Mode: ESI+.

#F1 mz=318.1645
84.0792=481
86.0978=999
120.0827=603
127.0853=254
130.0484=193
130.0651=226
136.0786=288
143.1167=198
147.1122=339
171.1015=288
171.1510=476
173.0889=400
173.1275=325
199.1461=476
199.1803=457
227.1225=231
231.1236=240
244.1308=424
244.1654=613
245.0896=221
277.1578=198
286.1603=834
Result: Tentative composition C13H24N3O6+. This scan alone may not settle the call. tR 103 s.

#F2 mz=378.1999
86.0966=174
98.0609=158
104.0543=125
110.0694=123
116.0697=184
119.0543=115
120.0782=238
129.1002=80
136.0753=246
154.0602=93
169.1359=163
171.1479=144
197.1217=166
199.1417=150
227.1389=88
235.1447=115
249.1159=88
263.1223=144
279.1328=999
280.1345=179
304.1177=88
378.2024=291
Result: C19H28N3O5+; most likely C19H27N3O5 as [M+H]+. No structure assigned. This scan alone may not settle the call. tR 105 s.
Possible structures for C19H27N3O5 [M+H]+ (probability): Val-Pro-Tyr, CC(C)C(N)C(=O)N1CCCC1C(=O)NC(Cc1ccc(O)cc1)C(=O)O (0.45) | none of these (0.55)

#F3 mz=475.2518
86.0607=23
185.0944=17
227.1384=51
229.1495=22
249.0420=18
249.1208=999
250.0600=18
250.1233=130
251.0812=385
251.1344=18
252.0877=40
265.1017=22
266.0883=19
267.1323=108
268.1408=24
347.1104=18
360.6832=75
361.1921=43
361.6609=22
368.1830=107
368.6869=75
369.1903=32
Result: Composition C22H36N4NaO6+; not identified further. This scan alone may not settle the call. tR 107 s.

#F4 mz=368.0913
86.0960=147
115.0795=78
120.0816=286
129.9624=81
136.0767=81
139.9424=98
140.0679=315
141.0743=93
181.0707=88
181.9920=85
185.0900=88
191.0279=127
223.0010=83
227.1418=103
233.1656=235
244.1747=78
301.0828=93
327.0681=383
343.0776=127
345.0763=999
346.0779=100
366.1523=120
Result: Low-mass fragments fit 86.0960 C5H12N+. tR 111 s.

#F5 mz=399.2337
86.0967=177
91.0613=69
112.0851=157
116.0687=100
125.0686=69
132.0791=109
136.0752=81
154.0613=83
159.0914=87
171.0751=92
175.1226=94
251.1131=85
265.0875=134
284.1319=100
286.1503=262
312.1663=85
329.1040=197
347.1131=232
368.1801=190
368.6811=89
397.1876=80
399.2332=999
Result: Tentative composition C17H31N6O5+. This scan alone may not settle the call. tR 111 s.

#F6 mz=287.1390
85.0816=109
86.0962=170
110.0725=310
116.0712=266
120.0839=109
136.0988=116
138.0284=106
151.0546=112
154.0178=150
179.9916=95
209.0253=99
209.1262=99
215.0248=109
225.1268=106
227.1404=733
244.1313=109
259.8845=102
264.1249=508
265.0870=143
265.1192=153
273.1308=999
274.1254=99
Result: Fragment formulas: 244.1313 C15H18NO2+, 151.0546 C12H7+, 116.0712 C5H10NO2+, 86.0962 C5H12N+. Tentative composition C16H19N2O3+. Much of the strong signal is not assigned to this ion. tR 112 s.

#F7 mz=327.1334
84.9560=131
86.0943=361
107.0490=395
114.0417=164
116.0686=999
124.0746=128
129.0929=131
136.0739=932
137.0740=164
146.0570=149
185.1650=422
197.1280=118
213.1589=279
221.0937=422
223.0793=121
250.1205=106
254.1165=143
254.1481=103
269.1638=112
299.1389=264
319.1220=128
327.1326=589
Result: Composition C18H19N2O4+; not identified further. This scan alone may not settle the call. tR 112 s.

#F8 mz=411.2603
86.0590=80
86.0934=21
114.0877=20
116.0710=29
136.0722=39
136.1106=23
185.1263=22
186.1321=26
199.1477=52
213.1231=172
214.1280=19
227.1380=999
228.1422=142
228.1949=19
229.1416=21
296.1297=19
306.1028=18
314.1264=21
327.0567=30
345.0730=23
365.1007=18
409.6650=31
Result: C20H35N4O5+; most likely C20H34N4O5 as [M+H]+. No structure assigned. tR 112 s.

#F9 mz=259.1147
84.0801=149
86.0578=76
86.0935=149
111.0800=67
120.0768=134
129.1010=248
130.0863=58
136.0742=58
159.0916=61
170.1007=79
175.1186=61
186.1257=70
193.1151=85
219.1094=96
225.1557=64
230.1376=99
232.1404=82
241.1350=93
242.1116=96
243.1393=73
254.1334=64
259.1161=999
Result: Low-mass fragments fit 130.0863 C6H12NO2+, 84.0801 C5H10N+. Commonly read as 84.0801 (lysine or pipecolate immonium), though other structures fit. tR 116 s.

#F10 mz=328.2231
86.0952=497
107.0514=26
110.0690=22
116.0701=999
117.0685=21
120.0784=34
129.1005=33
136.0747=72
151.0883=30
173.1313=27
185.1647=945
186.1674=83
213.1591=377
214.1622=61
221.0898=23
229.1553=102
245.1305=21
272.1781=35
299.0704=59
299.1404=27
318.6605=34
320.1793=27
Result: Tentatively Leu-Val-Pro, CC(C)CC(N)C(=O)NC(C(=O)N1CCCC1C(=O)O)C(C)C or a related isomer (C16H29N3O4, [M+H]+). tR 120 s.
Possible structures for C16H29N3O4 [M+H]+ (probability): Ile-Val-Pro, CCC(C)C(N)C(=O)NC(C(=O)N1CCCC1C(=O)O)C(C)C (0.10) | Val-Ile-Pro, CCC(C)C(NC(=O)C(N)C(C)C)C(=O)N1CCCC1C(=O)O (0.08) | Leu-Val-Pro, CC(C)CC(N)C(=O)NC(C(=O)N1CCCC1C(=O)O)C(C)C (0.06) | Val-Leu-Pro, CC(C)CC(NC(=O)C(N)C(C)C)C(=O)N1CCCC1C(=O)O (0.04) | none of these (0.72)

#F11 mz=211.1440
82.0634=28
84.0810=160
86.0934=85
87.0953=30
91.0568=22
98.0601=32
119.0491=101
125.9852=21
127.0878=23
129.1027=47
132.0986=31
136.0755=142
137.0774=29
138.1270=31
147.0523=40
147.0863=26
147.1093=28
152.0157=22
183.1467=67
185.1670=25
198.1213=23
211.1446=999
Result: C11H19N2O2+; most likely C11H18N2O2 as [M+H]+. No structure assigned. tR 122 s.

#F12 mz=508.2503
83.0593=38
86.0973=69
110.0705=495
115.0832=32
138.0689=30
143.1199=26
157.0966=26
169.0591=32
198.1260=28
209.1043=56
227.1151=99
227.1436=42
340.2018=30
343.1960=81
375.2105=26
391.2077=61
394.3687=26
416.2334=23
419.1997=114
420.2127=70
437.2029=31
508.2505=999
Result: C22H34N7O7+; most likely C22H33N7O7 as [M+H]+. No structure assigned. This scan alone may not settle the call. tR 125 s.

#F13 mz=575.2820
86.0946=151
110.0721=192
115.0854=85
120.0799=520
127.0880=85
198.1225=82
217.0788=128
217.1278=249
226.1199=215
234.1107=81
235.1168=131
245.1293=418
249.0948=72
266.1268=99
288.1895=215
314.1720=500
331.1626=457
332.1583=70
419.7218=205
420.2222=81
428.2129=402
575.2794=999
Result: Main product ions: 428.2129 C18H30N5O7+, 331.1626 C18H23N2O4+, 288.1895 C13H26N3O4+, 266.1268 C16H16N3O+, 245.1293 C14H17N2O2+, 217.1278 C8H17N4O3+. Likely NC(=O)CCC(NC(=O)C1CCCN1C(=O)C1CCCN1C(=O)C(N)Cc1ccccc1)C(=O)NC(CO)C(=O)O or a close isomer (C27H38N6O8, [M+H]+). Likely class: Polypeptides. tR 126 s.
Possible structures for C27H38N6O8 [M+H]+ (probability): NC(=O)CCC(NC(=O)C1CCCN1C(=O)C1CCCN1C(=O)C(N)Cc1ccccc1)C(=O)NC(CO)C(=O)O (0.70) | none of these (0.30)

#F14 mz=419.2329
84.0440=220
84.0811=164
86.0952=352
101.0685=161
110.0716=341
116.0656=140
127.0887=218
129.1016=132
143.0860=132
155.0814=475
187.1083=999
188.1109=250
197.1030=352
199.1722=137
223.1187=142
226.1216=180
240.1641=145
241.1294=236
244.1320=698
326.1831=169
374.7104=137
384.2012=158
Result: Low-mass fragments fit 143.0860 C11H11+, 86.0952 C5H12N+, 84.0811 C5H10N+, 84.0440 C4H6NO+. Commonly read as 86.0952 (leucine or isoleucine immonium), 84.0811 (lysine or pipecolate immonium), 84.0440 (glutamate or glutamine fragment), though other structures fit. tR 126 s.

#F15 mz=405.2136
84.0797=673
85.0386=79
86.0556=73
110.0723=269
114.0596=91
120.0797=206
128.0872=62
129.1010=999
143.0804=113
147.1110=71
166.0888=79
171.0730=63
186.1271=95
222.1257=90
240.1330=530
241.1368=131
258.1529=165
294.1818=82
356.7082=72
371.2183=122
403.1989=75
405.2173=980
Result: Low-mass fragments fit 147.1110 C6H15N2O2+, 85.0386 C3H5N2O+, 84.0797 C5H10N+. Commonly read as 84.0797 (lysine or pipecolate immonium), though other structures fit. tR 126 s.

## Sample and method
Species named by the depositors: Homo sapiens
Mass spectrometer: maXis
Sample: setting: anaerobic; medium: brain heart infusion broth; method: C18 reverse phase, positive ESI, maXis Impact HD; extract: SPE, 100% methanol elution; material: culture supernatant; strain: Gardnerella vaginalis JCP8066
Study: HMP cultures full set
Keywords: bacteria, cultures, gut
